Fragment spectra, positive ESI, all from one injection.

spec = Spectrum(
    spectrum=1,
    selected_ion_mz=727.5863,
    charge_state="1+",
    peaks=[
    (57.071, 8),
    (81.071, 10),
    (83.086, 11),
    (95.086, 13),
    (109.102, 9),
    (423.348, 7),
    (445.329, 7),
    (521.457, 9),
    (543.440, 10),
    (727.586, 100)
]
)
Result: Likely formula C44H80O6 ([M+Na]+, ion C44H80NaO6+). Likely class: Glycerolipids. Estimated probability 0.86. Observed at 15.9 min. CE 27.5.
Fragment ions: m/z 57.071 C4H9+; m/z 81.071 C6H9+; m/z 83.086 C6H11+; m/z 95.086 C7H11+; m/z 109.102 C8H13+; m/z 543.440 C33H60NaO4+ (loss of C11H20O2); m/z 727.586 C44H80NaO6+ precursor

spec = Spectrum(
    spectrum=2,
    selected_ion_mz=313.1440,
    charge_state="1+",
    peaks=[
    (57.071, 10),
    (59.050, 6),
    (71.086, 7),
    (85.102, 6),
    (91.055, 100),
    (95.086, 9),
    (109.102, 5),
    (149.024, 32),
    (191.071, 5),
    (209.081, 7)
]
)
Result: Likely Benzyl butyl phthalate, CCCCOC(=O)c1ccccc1C(=O)OCc1ccccc1 or a close isomer (C19H20O4, [M+H]+). Likely class: Benzene and substituted derivatives. Estimated probability 0.89. The spectrum may be mixed. Observed at 15.9 min. CE 27.5.
Possible structures for C19H20O4 [M+H]+ (probability): 89% Benzyl butyl phthalate, CCCCOC(=O)c1ccccc1C(=O)OCc1ccccc1; 11% other
Fragment ions: m/z 57.071 C4H9+; m/z 59.050 C3H7O+; m/z 71.086 C5H11+; m/z 85.102 C6H13+; m/z 91.055 C7H7+; m/z 95.086 C7H11+; m/z 109.102 C8H13+; m/z 149.024 C8H5O3+ (loss of C11H16O); m/z 191.071 C11H11O3+ (loss of C8H10O); m/z 209.081 C11H13O4+ (loss of C8H8)

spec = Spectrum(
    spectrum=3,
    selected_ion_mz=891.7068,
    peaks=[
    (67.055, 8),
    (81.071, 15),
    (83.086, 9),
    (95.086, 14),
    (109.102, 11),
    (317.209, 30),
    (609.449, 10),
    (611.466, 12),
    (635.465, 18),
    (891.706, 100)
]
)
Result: Ion formula probably C55H96NaO7+. The spectrum may be mixed. Observed at 15.9 min. CE 27.5.
Fragment ions: m/z 67.055 C5H7+; m/z 81.071 C6H9+; m/z 83.086 C6H11+; m/z 95.086 C7H11+; m/z 109.102 C8H13+; m/z 317.209 C18H30NaO3+; m/z 611.466 C37H64NaO5+; m/z 635.465 C39H64NaO5+; m/z 891.706 C55H96NaO7+ precursor

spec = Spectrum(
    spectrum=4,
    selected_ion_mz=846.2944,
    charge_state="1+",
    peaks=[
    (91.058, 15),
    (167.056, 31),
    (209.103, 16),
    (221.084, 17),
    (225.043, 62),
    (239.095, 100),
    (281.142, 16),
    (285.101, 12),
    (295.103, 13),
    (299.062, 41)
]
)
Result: Likely siloxane background ion. Estimated probability 0.95. Observed at 15.9 min. CE 27.5.

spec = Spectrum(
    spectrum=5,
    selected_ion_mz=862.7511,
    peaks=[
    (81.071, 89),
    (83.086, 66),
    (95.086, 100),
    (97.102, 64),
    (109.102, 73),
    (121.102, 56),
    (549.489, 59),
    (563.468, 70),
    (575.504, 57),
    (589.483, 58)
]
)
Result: Ion formula probably C53H100NO7+. Observed at 15.9 min. CE 27.5.
Fragment ions: m/z 81.071 C6H9+; m/z 83.086 C6H11+; m/z 95.086 C7H11+; m/z 97.102 C7H13+; m/z 109.102 C8H13+; m/z 549.489 C35H65O4+; m/z 563.468 C35H63O5+; m/z 575.504 C37H67O4+

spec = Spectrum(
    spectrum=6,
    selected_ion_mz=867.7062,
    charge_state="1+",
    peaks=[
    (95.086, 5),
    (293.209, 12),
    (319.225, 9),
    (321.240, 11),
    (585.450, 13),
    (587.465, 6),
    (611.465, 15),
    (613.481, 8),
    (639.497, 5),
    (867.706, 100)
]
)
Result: The ion is C53H96NaO7+. Likely class: Glycerolipids. Estimated probability 0.94. Observed at 15.9 min. CE 27.5.
Fragment ions: m/z 95.086 C7H11+; m/z 293.209 C16H30NaO3+; m/z 319.225 C18H32NaO3+; m/z 585.450 C35H62NaO5+; m/z 639.497 C39H68NaO5+; m/z 867.706 C53H96NaO7+ precursor

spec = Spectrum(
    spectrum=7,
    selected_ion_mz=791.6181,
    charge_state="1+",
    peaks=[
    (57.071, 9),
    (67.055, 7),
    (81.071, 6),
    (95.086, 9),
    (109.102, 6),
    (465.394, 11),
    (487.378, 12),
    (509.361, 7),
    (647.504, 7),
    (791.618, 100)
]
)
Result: Ion formula probably C49H84NaO6+. Observed at 15.9 min. CE 27.5.
Fragment ions: m/z 57.071 C4H9+; m/z 67.055 C5H7+; m/z 81.071 C6H9+; m/z 95.086 C7H11+; m/z 109.102 C8H13+; m/z 487.378 C29H52NaO4+; m/z 647.504 C41H68NaO4+ (loss of C8H16O2); m/z 791.618 C49H84NaO6+ precursor

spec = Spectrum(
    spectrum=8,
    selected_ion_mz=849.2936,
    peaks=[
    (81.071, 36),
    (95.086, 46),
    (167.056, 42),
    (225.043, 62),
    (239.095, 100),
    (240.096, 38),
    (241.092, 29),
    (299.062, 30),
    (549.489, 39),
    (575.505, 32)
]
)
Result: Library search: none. No formula scored well. Low-mass fragments fit 95.086 C7H11+, 81.071 C6H9+. Observed at 16.0 min. CE 27.5.

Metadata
Organism: Homo sapiens
Instrument: Thermo Q Exactive Orbitrap
Study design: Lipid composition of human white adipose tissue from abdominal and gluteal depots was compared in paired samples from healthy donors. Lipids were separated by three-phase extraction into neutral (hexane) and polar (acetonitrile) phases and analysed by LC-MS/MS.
Sample metadata: extract: hexane phase (neutral lipids); material: adipose tissue; clinical group: healthy; extraction phase: HEX; chromatography: Reversed phase; Thermo Accucore C18 (150 x 2.1mm,2.6um)
Project: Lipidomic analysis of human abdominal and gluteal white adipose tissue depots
